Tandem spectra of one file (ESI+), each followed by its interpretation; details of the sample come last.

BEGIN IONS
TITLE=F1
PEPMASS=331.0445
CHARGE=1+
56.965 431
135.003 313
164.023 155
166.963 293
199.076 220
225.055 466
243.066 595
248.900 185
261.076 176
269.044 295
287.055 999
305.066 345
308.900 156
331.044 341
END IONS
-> Likely metal adduct ion. (p = 0.57). RT = 1.4 min

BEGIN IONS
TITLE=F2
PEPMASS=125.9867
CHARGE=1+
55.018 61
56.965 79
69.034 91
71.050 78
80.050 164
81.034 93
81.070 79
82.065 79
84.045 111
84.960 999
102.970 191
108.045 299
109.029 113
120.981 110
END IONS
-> Reads as calcium adduct ion (CaC3H4NO2+). (p = 0.65). RT = 1.4 min

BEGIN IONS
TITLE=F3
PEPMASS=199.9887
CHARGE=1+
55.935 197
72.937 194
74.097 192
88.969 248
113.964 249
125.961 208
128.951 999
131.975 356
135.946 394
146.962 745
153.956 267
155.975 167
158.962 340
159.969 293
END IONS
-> Likely inorganic or metal-containing ion. (p = 0.80). RT = 1.4 min

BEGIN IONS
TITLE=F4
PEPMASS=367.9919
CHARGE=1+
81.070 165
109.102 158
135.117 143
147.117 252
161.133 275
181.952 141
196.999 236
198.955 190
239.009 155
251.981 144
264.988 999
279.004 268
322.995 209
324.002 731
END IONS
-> Reads as iron adduct ion (FeC9H14NO11+). This scan alone may not settle the call. (p = 0.77). RT = 1.4 min

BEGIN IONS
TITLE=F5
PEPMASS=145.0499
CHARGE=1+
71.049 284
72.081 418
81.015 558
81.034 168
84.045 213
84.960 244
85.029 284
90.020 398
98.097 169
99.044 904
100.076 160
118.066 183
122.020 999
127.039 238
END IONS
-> Neutral losses: H2O to 127.039, CH2O2 to 99.044, C2H4O2 to 85.029, C2H2O3 to 71.049. Small ions: 127.039 C6H7O3+, 85.029 C4H5O2+, 84.045 C4H6NO+, 71.049 C4H7O+. No confident formula. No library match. RT = 1.5 min

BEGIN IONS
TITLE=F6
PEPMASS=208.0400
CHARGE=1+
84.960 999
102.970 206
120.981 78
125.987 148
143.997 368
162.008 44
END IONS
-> Reads as calcium adduct ion (CaC7H10N3O2+). (p = 0.80). RT = 1.5 min

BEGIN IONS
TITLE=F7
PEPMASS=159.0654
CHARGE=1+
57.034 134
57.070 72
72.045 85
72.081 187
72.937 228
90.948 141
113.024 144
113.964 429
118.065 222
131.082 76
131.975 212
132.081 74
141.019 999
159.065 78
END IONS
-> Neutral losses: C2H6O to 113.024. Tentative composition C7H11O4+. This spectrum alone may not be enough to confirm it. Much of the strong signal is not assigned to this ion. RT = 1.5 min

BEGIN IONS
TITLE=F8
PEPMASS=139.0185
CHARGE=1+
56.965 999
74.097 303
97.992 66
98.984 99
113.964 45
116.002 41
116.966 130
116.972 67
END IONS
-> Likely inorganic or metal-containing ion. (p = 0.80). RT = 1.5 min

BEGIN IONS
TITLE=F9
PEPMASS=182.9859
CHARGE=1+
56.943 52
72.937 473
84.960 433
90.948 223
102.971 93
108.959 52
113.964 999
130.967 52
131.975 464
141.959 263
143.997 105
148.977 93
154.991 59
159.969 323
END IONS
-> Likely inorganic or metal-containing ion. (p = 0.80). RT = 1.5 min

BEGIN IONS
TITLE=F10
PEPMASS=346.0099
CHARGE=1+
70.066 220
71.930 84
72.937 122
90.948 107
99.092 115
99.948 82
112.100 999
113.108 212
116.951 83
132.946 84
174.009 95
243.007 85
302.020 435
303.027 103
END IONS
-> Reads as iron adduct ion (FeC10H14N2O8+). (p = 0.61). RT = 1.5 min

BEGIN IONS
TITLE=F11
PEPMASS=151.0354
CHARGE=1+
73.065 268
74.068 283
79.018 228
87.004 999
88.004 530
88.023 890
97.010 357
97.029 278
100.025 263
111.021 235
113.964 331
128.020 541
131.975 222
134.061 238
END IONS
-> No confident formula. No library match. RT = 1.6 min

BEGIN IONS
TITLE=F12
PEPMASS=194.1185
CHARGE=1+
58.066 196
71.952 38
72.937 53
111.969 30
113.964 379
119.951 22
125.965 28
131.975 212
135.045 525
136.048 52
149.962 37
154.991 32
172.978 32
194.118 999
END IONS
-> Neutral losses: C3H9N to 135.045. C11H16NO2+; most likely C11H15NO2 as [M+H]+. No structure assigned. (p = 0.72). RT = 1.6 min

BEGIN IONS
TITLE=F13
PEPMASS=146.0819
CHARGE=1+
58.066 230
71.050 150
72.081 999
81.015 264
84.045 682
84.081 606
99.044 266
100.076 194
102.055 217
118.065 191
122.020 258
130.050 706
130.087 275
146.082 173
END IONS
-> Neutral losses: CH2O2 to 100.076, C2H2O3 to 72.081, C2H5NO2 to 71.050. C6H12NO3+; most likely C6H11NO3 as [M+H]+. No structure assigned. (p = 0.89). RT = 1.6 min

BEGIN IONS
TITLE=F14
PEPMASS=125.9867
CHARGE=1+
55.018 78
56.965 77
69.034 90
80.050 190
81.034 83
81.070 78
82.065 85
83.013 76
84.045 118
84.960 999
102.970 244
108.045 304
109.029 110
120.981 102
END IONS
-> Reads as calcium adduct ion (CaC3H4NO2+). (p = 0.65). RT = 1.6 min

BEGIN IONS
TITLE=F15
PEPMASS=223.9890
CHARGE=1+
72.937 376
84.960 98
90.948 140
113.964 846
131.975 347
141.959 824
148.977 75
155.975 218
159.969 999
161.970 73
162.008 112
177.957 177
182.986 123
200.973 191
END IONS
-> Likely inorganic or metal-containing ion. (p = 0.80). RT = 1.6 min

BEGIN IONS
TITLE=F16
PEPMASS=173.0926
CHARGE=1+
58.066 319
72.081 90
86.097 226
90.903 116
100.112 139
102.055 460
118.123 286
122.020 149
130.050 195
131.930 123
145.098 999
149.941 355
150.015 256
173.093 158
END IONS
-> Neutral losses: CO to 145.098. Tentative composition C7H13N2O3+. (p = 0.71). RT = 1.6 min

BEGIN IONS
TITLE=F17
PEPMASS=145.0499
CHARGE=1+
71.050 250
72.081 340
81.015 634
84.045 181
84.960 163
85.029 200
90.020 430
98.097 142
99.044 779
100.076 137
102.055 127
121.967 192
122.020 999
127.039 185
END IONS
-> Neutral losses: H2O to 127.039, CH2O2 to 99.044, C2H4O2 to 85.029, C2H2O3 to 71.050. Small ions: 127.039 C6H7O3+, 85.029 C4H5O2+, 84.045 C4H6NO+, 71.050 C4H7O+. No confident formula. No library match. RT = 1.6 min

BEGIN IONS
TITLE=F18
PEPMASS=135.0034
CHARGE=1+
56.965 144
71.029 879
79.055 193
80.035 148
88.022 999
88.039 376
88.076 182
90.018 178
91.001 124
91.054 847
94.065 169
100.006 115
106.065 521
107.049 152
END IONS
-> Tentative composition C2H3N2O5+. May be an in-source fragment. Much of the strong signal is not assigned to this ion. RT = 1.7 min

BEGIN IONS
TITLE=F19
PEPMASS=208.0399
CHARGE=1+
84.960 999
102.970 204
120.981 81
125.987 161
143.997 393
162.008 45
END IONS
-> Reads as calcium adduct ion (CaC7H10N3O2+). (p = 0.80). RT = 1.7 min

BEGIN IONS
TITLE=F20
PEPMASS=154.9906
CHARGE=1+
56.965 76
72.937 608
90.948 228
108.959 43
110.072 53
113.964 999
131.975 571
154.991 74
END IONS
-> Likely inorganic or metal-containing ion. (p = 0.80). RT = 1.7 min

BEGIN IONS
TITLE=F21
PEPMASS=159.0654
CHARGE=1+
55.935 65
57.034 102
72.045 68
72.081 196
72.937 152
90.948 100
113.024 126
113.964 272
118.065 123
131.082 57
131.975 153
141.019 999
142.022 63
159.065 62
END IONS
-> Neutral losses: C2H6O to 113.024. Composition C7H11O4+; not identified further. May be an in-source fragment. Much of the strong signal is not assigned to this ion. RT = 1.7 min

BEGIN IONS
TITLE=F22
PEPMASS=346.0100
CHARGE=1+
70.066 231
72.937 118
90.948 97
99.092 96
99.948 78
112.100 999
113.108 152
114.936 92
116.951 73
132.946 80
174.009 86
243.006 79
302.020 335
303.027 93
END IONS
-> Reads as iron adduct ion (FeC10H14N2O8+). (p = 0.61). RT = 1.7 min

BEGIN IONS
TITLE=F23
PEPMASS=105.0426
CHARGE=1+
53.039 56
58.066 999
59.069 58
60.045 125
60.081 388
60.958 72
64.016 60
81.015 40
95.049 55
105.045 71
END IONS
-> Tentative composition C4H6N2Na+. This ion alone may not settle the call. RT = 1.7 min

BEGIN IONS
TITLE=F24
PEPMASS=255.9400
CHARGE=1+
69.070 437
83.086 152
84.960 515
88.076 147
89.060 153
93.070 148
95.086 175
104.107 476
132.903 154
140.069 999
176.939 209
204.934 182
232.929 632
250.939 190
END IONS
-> No confident formula. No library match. RT = 1.7 min

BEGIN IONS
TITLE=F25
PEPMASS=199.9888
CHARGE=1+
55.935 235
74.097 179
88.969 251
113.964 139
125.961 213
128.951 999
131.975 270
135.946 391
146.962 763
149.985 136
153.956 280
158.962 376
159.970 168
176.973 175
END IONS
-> Likely inorganic or metal-containing ion. (p = 0.80). RT = 1.8 min

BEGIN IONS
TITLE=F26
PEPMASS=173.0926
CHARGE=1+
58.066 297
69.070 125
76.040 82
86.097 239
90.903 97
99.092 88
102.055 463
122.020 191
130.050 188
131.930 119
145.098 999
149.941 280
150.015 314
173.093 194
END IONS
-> Neutral losses: CO to 145.098. C7H13N2O3+; most likely C7H12N2O3 as [M+H]+. No structure assigned. (p = 0.81). RT = 1.8 min.
Possible structures for C7H12N2O3 [M+H]+ (probability): 2-(4-methyl-2-oxopiperazin-1-yl)acetic acid, CN1CCN(CC(=O)O)C(=O)C1, p=0.09 | 1,4-dimethyl-5-oxopiperazine-2-carboxylic acid, CN1CC(C(=O)O)N(C)CC1=O, p=0.04 | not listed, p=0.87

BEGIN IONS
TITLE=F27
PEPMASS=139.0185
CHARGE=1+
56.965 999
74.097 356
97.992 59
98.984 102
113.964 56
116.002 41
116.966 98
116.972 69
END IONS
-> Likely inorganic or metal-containing ion. This scan alone may not settle the call. (p = 0.77). RT = 1.9 min

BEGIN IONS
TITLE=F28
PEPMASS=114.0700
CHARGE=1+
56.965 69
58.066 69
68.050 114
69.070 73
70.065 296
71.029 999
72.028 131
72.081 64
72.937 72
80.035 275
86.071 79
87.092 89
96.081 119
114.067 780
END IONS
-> No confident formula. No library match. RT = 1.9 min

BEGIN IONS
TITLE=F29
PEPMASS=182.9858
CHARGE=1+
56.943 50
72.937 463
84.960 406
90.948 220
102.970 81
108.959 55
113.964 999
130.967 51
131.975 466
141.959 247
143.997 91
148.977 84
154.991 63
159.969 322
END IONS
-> Likely inorganic or metal-containing ion. (p = 0.80). RT = 1.9 min

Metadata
Source: Mus musculus
Instrument: Q Exactive
Preparation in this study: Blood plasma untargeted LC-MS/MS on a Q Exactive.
Run details: time: 10 weeks; material: blood plasma
Study: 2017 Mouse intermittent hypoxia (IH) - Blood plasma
